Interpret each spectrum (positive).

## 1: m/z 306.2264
191.070[100.0], 143.107[54.1] (C8H15O2+ loss of C7H17NO3), 225.149[41.4] (C13H21O3+ loss of C2H11NO2), 243.159[40.9] (C13H23O4+ loss of C2H9NO), 207.139[37.3] (C13H19O2+ loss of C2H13NO3), 116.071[35.9]
87.044[34.5] (C4H7O2+), 141.091[22.8] (C8H13O2+ loss of C7H19NO3), 136.048[20.7], 95.086[20.0] (C7H11+), 149.096[18.0] (C10H13O+ loss of C5H19NO4), 161.060[17.7]
85.040[16.1], 101.060[16.0] (C5H9O2+), 99.044[15.6] (C5H7O2+), 167.106[15.2] (C10H15O2+ loss of C5H17NO3), 125.096[14.9] (C8H13O+ loss of C7H19NO4), 123.080[14.6] (C8H11O+ loss of C7H21NO4)
85.065[14.4] (C5H9O+), 109.065[13.6] (C7H9O+ loss of C8H23NO4), 157.110[13.3], 167.070[12.4] (C9H11O3+ loss of C6H21NO2)
Identity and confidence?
Ion formula probably C15H32NO5+. This scan alone may not settle the call. Observed at 1.7 min.

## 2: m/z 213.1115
167.070[100.0] (C9H11O3+ loss of C2H6O), 155.070[64.5] (C8H11O3+ loss of C3H6O), 107.049[59.9] (C7H7O+ loss of C4H10O3), 135.080[45.6] (C9H11O+ loss of C2H6O3), 163.039[43.1], 195.102[38.4] (C11H15O3+ loss of H2O)
140.047[35.9] (C7H8O3+•), 163.076[33.2] (C10H11O2+ loss of CH6O2), 95.049[23.8] (C6H7O+ loss of C5H10O3), 116.071[20.4], 99.044[17.9] (C5H7O2+ loss of C6H10O2), 153.091[17.7] (C9H13O2+ loss of C2H4O2)
107.086[16.5] (C8H11+ loss of C3H6O4), 213.112[14.2] (C11H17O4+ (precursor)), 109.065[14.1] (C7H9O+ loss of C4H8O3), 177.091[13.5] (C11H13O2+ loss of 2 H2O), 95.086[13.0] (C7H11+ loss of C4H6O4), 93.070[12.7] (C7H9+ loss of C4H8O4)
149.096[12.1] (C10H13O+ loss of CH2O2 + H2O), 100.048[11.8], 168.074[10.7], 98.060[10.6]
What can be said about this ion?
The ion is C11H17O4+. This scan alone may not settle the call. Observed at 1.7 min.

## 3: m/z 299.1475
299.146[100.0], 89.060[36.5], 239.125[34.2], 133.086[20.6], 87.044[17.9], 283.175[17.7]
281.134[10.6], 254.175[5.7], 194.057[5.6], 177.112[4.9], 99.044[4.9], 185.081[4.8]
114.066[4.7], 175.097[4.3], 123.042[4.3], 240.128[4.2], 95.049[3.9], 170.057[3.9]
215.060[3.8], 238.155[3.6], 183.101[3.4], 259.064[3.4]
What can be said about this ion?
Precursor loses C2H4O2 to 239.125. Low-mass fragments fit 89.060 C4H9O2+, 87.044 C4H7O2+. Possible markers: 89.060 (polyethylene glycol unit). Observed at 1.6 min.

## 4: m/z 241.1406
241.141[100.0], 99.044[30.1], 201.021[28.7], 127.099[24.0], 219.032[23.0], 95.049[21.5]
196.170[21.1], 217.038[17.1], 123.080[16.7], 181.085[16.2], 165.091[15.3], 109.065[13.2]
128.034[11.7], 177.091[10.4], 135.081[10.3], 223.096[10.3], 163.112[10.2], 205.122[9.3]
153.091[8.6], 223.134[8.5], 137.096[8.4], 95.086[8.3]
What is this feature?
The ion is C11H22NaO4+. This ion alone may not settle the call. Observed at 1.7 min.

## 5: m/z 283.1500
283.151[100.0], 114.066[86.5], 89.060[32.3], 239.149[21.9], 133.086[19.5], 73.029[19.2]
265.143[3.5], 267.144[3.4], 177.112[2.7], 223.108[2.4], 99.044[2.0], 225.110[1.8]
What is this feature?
Ion formula probably C13H24NaO5+. This scan alone may not settle the call. Observed at 1.7 min.

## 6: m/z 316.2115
102.091[100.0] (C5H12NO+), 316.212[39.9] (C16H30NO5+ (precursor)), 123.117[21.7] (C9H15+ loss of C7H15NO5), 194.057[9.0], 209.081[6.9], 197.081[6.1]
62.061[5.9] (C2H8NO+), 81.070[5.5] (C6H9+), 103.095[5.1], 115.039[4.2] (C5H7O3+), 263.091[3.9], 128.107[3.5]
149.060[3.0], 255.120[2.8], 84.081[2.7], 167.070[2.3], 185.081[2.3], 182.058[2.0]
Identity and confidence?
Ion C16H30NO5+, likely [M+H]+ of C16H29NO5; structure open. This scan alone may not settle the call. Observed at 1.7 min.
Possible structures for C16H29NO5 [M+H]+ (probability): COC(=O)CCC(=O)OCCN1C(C)(C)CC(O)CC1(C)C (0.40); C=C(CC(=O)OC)OOCCN1C(C)(C)CC(O)CC1(C)C (0.04); not listed (0.56)

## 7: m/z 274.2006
153.091[100.0], 95.049[73.4] (C6H7O+ loss of C8H21NO3), 211.133[71.2] (C12H19O3+ loss of C2H9NO), 99.044[48.1] (C5H7O2+ loss of C9H21NO2), 140.107[38.2], 274.201[29.7] (C14H28NO4+ (precursor))
160.043[29.7], 109.065[29.0] (C7H9O+ loss of C7H19NO3), 111.080[27.4] (C7H11O+ loss of C7H17NO3), 95.085[24.7] (C7H11+ loss of C7H17NO4), 74.060[21.7], 123.081[21.1] (C8H11O+ loss of C6H17NO3)
193.122[16.9] (C12H17O2+ loss of C2H11NO2), 151.112[16.6], 239.128[16.4], 197.117[16.3] (C11H17O3+ loss of C3H11NO), 101.060[16.3] (C5H9O2+ loss of C9H19NO2), 84.044[15.2]
135.081[15.0] (C9H11O+ loss of C5H17NO3), 221.118[14.8], 74.097[14.6], 247.097[14.4]
Identity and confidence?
Ion formula probably C14H28NO4+. Observed at 1.7 min.

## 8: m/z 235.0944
235.093[100.0] (C11H16NaO4+ (precursor)), 97.065[69.6] (C6H9O+ loss of C5H7NaO3), 141.091[57.2] (C8H13O2+ loss of C3H3NaO2), 195.088[45.8], 153.091[45.4] (C9H13O2+ loss of C2H3NaO2), 183.138[32.5]
199.133[24.8], 199.097[24.7] (C10H15O4+ loss of CHNa), 135.080[23.8] (C9H11O+ loss of C2H5NaO3), 157.086[20.6] (C8H13O3+ loss of C3H3NaO), 111.081[19.3] (C7H11O+ loss of C4H5NaO3), 123.081[16.9] (C8H11O+ loss of C3H5NaO3)
193.139[16.2], 95.086[16.1] (C7H11+ loss of C4H5NaO4), 107.086[14.7] (C8H11+ loss of C3H5NaO4), 185.081[14.3] (C9H13O4+ loss of C2H3Na), 139.075[14.2] (C8H11O2+ loss of C3H5NaO2), 93.070[13.9] (C7H9+ loss of C4H7NaO4)
171.102[12.7] (C9H15O3+ loss of C2HNaO), 181.086[11.3] (C10H13O3+ loss of CH3NaO), 125.096[11.1] (C8H13O+ loss of C3H3NaO3), 211.054[11.0]
Which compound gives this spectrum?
Ion C11H16NaO4+, likely [M+Na]+ of C11H16O4; structure open. This scan alone may not settle the call. Observed at 1.6 min.

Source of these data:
Species: Homo sapiens
Mass spectrometer: Q Exactive
Material: feces
Extract: ethanol-water (9:1)
Method: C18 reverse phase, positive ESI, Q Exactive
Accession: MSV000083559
